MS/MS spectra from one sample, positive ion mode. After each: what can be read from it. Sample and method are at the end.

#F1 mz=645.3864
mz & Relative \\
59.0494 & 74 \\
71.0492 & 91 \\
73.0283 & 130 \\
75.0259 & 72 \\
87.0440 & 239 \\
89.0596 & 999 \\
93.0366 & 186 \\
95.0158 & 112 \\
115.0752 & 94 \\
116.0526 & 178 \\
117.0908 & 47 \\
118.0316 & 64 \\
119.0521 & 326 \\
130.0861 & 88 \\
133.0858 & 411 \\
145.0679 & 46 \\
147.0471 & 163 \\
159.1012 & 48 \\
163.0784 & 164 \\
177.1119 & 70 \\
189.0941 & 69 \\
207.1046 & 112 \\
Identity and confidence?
Fragments with one fitting formula: 130.0861 C6H12NO2+, 115.0752 C6H11O2+, 89.0596 C4H9O2+, 87.0440 C4H7O2+, 73.0283 C3H5O2+, 71.0492 C4H7O+, 59.0494 C3H7O+. Often a marker: 89.0596 (polyethylene glycol unit); isomers are possible. Formula: undetermined. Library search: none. RT = 11.0 min

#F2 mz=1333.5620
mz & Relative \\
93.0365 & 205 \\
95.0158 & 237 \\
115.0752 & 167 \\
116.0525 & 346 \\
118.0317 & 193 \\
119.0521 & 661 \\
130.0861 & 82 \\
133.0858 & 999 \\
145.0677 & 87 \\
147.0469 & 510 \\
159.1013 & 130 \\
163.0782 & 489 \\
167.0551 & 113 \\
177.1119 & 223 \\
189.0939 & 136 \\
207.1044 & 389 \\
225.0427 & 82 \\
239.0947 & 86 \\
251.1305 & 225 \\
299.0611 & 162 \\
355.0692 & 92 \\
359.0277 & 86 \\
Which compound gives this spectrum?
Fragments with one fitting formula: 159.1013 C8H15O3+, 130.0861 C6H12NO2+, 115.0752 C6H11O2+. Formula: undetermined. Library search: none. RT = 10.7 min

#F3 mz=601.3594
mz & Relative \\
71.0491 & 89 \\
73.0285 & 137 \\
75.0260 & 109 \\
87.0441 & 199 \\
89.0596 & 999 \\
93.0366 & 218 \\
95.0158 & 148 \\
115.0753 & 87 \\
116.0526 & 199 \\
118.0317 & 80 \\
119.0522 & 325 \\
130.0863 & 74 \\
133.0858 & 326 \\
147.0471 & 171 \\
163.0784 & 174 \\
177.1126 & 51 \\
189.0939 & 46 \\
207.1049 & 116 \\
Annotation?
Fragments with one fitting formula: 130.0863 C6H12NO2+, 115.0753 C6H11O2+, 89.0596 C4H9O2+, 87.0441 C4H7O2+, 73.0285 C3H5O2+, 71.0491 C4H7O+. Often a marker: 89.0596 (polyethylene glycol unit); isomers are possible. Formula: undetermined. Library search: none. RT = 11.0 min

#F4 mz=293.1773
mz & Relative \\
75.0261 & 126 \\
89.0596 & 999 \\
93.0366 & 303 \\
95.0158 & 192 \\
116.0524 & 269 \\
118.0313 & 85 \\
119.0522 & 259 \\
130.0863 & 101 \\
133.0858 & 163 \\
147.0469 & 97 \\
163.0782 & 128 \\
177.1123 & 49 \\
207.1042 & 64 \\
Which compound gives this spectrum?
Fragments with one fitting formula: 89.0596 C4H9O2+. Often a marker: 89.0596 (polyethylene glycol unit); isomers are possible. Formula: undetermined. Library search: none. RT = 10.8 min

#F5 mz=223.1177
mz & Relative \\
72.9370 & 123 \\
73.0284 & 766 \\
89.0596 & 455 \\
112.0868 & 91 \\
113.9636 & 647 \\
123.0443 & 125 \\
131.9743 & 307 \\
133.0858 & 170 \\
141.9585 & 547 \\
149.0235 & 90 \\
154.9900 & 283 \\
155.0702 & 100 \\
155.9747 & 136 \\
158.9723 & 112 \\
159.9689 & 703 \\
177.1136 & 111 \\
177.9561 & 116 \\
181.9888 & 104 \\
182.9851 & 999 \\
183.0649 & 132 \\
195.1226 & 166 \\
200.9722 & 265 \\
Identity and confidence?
Tentative composition C9H19O6+. Much of the strong signal is not assigned to this ion. RT = 10.9 min

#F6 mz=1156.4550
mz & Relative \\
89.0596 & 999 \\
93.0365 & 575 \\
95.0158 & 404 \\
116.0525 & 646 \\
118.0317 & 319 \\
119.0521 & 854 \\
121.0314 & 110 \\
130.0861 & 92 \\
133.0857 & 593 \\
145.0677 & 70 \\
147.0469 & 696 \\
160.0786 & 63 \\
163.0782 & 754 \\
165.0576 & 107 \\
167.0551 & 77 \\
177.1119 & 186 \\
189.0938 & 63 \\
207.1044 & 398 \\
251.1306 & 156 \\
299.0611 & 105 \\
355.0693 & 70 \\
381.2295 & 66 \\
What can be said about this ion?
Fragments with one fitting formula: 130.0861 C6H12NO2+, 89.0596 C4H9O2+. Often a marker: 89.0596 (polyethylene glycol unit); isomers are possible. Formula: undetermined. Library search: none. RT = 10.8 min

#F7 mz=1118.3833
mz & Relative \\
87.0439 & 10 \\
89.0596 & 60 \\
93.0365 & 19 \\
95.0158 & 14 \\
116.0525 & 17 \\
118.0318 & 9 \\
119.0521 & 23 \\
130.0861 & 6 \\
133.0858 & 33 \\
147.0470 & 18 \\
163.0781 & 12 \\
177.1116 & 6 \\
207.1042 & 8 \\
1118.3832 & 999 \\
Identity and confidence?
Fragments with one fitting formula: 130.0861 C6H12NO2+, 89.0596 C4H9O2+, 87.0439 C4H7O2+. Often a marker: 89.0596 (polyethylene glycol unit); isomers are possible. Formula: undetermined. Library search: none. RT = 10.8 min

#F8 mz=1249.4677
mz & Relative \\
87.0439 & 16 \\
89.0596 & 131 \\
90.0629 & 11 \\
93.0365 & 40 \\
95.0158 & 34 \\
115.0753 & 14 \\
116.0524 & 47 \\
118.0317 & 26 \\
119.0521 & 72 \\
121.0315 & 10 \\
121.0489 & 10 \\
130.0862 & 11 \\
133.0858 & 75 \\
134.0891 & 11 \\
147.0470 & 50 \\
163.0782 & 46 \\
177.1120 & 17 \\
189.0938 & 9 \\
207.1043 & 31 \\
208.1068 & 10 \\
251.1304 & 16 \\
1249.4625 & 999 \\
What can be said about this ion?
Fragments with one fitting formula: 130.0862 C6H12NO2+, 115.0753 C6H11O2+, 89.0596 C4H9O2+, 87.0439 C4H7O2+. Often a marker: 89.0596 (polyethylene glycol unit); isomers are possible. Formula: undetermined. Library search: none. RT = 10.7 min

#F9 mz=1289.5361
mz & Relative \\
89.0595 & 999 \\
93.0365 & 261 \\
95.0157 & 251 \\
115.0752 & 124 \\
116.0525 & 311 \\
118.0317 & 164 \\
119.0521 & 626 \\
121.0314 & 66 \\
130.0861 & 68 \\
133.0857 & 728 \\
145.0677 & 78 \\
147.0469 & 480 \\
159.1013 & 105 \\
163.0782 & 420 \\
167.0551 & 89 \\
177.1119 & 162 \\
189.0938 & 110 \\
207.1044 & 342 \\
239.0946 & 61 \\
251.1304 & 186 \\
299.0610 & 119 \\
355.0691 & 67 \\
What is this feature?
Fragments with one fitting formula: 159.1013 C8H15O3+, 130.0861 C6H12NO2+, 115.0752 C6H11O2+, 89.0595 C4H9O2+. Often a marker: 89.0595 (polyethylene glycol unit); isomers are possible. Formula: undetermined. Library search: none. RT = 10.7 min

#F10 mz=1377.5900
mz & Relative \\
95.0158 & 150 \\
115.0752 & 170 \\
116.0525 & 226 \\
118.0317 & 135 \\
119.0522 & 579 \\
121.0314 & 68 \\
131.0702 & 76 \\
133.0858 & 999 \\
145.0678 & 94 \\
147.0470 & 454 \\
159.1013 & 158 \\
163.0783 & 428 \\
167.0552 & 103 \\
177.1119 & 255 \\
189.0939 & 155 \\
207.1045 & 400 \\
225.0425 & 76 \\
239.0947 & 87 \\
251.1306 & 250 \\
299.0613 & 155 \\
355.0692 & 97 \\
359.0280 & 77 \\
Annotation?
Fragments with one fitting formula: 159.1013 C8H15O3+, 131.0702 C6H11O3+, 115.0752 C6H11O2+. Formula: undetermined. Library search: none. RT = 10.7 min

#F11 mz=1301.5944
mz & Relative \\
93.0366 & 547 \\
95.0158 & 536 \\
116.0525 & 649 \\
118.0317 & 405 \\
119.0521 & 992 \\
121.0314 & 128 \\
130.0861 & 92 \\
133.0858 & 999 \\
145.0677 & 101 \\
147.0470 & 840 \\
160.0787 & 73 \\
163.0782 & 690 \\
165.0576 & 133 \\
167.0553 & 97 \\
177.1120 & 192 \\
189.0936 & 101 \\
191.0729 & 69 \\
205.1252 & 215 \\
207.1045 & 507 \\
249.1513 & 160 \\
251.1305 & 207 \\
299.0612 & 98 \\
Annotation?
Fragments with one fitting formula: 130.0861 C6H12NO2+. Formula: undetermined. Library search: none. RT = 10.8 min

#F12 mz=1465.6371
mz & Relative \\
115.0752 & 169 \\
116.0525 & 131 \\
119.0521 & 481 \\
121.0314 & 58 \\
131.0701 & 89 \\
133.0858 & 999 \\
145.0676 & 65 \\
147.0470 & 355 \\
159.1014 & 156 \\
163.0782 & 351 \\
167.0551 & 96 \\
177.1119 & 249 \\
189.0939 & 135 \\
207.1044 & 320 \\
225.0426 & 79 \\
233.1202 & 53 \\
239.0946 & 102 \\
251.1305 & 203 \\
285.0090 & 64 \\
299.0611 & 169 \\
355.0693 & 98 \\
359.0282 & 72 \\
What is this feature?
Fragments with one fitting formula: 159.1014 C8H15O3+, 131.0701 C6H11O3+, 115.0752 C6H11O2+. Formula: undetermined. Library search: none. RT = 10.7 min

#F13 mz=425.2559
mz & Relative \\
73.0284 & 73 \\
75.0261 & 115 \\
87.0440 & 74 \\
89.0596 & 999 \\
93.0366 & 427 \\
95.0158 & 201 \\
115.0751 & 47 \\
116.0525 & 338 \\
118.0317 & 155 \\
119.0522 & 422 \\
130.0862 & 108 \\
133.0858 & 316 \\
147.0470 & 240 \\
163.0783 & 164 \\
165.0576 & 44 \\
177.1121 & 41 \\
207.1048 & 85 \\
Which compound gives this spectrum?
Fragments with one fitting formula: 130.0862 C6H12NO2+, 89.0596 C4H9O2+, 87.0440 C4H7O2+, 73.0284 C3H5O2+. Often a marker: 89.0596 (polyethylene glycol unit); isomers are possible. Formula: undetermined. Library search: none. RT = 10.7 min

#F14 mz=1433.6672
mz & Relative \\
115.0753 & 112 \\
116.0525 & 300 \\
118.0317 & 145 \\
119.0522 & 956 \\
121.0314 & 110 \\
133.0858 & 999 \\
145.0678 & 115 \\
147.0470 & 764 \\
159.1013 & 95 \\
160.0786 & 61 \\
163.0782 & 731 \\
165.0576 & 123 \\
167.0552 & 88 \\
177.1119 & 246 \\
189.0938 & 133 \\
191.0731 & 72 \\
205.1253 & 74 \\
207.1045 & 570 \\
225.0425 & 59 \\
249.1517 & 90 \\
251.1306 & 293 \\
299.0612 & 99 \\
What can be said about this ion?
Fragments with one fitting formula: 159.1013 C8H15O3+, 115.0753 C6H11O2+. Formula: undetermined. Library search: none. RT = 10.7 min

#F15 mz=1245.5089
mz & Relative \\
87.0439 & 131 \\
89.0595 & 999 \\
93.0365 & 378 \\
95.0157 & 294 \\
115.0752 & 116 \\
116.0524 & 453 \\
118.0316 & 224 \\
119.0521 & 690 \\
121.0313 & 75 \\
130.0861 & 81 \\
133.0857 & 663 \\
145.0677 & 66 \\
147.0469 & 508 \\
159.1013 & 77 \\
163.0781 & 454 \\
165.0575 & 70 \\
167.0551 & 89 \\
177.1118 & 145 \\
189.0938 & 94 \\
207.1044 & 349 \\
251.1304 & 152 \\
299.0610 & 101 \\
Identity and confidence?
Fragments with one fitting formula: 159.1013 C8H15O3+, 130.0861 C6H12NO2+, 115.0752 C6H11O2+, 89.0595 C4H9O2+, 87.0439 C4H7O2+. Often a marker: 89.0595 (polyethylene glycol unit); isomers are possible. Formula: undetermined. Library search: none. RT = 10.7 min

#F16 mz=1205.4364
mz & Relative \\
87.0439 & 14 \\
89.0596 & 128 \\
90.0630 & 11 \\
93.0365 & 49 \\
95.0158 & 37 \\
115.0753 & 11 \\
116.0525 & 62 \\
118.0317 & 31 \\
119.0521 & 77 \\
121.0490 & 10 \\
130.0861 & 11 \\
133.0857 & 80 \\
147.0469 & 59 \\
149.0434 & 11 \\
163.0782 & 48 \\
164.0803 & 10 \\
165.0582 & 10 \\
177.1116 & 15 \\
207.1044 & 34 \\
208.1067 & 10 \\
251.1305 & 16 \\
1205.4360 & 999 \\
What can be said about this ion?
Fragments with one fitting formula: 130.0861 C6H12NO2+, 115.0753 C6H11O2+, 89.0596 C4H9O2+, 87.0439 C4H7O2+. Often a marker: 89.0596 (polyethylene glycol unit); isomers are possible. Formula: undetermined. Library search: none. RT = 10.8 min

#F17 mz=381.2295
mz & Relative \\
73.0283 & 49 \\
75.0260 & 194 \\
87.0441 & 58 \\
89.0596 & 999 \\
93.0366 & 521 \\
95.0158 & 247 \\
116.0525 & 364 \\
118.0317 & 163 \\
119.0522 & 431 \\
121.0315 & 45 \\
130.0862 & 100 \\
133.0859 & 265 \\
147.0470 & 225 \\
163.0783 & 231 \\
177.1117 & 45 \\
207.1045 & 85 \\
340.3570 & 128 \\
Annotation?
Fragments with one fitting formula: 130.0862 C6H12NO2+, 89.0596 C4H9O2+, 87.0441 C4H7O2+. Often a marker: 89.0596 (polyethylene glycol unit); isomers are possible. Ranked ion formulas (unconfirmed): C18H37O6S+ (score 0.10, explains 77%). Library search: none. RT = 10.7 min

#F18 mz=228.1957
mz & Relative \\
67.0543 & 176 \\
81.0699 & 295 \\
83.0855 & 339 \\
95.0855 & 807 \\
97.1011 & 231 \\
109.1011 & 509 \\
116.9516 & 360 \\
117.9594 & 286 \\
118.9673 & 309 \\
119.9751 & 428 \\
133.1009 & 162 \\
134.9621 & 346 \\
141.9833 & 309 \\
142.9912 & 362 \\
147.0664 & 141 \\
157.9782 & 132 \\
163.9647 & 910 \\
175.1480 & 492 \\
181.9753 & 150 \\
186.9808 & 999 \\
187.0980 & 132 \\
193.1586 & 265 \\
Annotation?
The ion is C13H26NO2+. Much of the strong signal is not assigned to this ion. RT = 11.0 min

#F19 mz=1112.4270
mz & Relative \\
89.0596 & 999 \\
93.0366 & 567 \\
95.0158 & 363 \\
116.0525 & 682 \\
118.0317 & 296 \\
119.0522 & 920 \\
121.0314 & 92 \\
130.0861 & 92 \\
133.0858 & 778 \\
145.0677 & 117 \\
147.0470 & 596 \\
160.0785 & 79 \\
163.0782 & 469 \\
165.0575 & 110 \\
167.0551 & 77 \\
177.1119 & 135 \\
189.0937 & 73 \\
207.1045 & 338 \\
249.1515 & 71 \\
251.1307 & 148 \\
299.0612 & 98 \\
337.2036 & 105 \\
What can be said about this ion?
Fragments with one fitting formula: 130.0861 C6H12NO2+, 89.0596 C4H9O2+. Often a marker: 89.0596 (polyethylene glycol unit); isomers are possible. Formula: undetermined. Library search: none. RT = 10.8 min

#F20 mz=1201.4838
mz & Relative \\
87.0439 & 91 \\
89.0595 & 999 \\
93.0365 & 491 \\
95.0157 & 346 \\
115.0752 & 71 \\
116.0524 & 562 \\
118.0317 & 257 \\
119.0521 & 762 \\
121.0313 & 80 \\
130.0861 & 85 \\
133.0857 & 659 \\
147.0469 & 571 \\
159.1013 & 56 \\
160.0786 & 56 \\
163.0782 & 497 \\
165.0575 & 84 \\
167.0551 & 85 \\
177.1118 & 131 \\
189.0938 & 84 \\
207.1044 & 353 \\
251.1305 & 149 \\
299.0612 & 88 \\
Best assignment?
Fragments with one fitting formula: 159.1013 C8H15O3+, 130.0861 C6H12NO2+, 115.0752 C6H11O2+, 89.0595 C4H9O2+, 87.0439 C4H7O2+. Often a marker: 89.0595 (polyethylene glycol unit); isomers are possible. Formula: undetermined. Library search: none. RT = 10.8 min

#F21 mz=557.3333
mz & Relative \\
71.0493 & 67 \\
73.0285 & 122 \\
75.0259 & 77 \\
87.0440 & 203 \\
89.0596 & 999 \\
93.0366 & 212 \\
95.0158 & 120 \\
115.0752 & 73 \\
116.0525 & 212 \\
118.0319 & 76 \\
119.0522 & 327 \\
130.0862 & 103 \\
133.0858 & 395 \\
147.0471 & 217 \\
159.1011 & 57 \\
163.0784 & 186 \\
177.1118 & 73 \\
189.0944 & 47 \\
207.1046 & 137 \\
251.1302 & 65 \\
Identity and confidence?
Fragments with one fitting formula: 159.1011 C8H15O3+, 130.0862 C6H12NO2+, 115.0752 C6H11O2+, 89.0596 C4H9O2+, 87.0440 C4H7O2+, 73.0285 C3H5O2+, 71.0493 C4H7O+. Often a marker: 89.0596 (polyethylene glycol unit); isomers are possible. Formula: undetermined. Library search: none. RT = 11.2 min

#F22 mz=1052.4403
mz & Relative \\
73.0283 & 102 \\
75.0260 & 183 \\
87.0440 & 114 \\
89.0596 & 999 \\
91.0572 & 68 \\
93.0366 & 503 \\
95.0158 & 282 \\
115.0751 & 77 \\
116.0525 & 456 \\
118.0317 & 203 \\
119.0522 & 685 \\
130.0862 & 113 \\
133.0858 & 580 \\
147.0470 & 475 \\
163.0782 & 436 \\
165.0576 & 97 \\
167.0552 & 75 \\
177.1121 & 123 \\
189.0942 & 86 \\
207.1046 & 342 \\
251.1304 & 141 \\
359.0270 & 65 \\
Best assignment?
Fragments with one fitting formula: 130.0862 C6H12NO2+, 115.0751 C6H11O2+, 89.0596 C4H9O2+, 87.0440 C4H7O2+, 73.0283 C3H5O2+. Often a marker: 89.0596 (polyethylene glycol unit); isomers are possible. Formula: undetermined. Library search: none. RT = 10.7 min

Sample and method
Source given for the study: built environment
Acquired on: Q Exactive
Study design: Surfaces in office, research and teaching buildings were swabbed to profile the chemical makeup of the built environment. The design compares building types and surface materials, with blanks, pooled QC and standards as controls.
Method: C18 positive ESI Q Exactive Plus
Surface location: building_door_handle
Material: metal surface swab
Extract: 50% ethanol
Setting: research building
Project: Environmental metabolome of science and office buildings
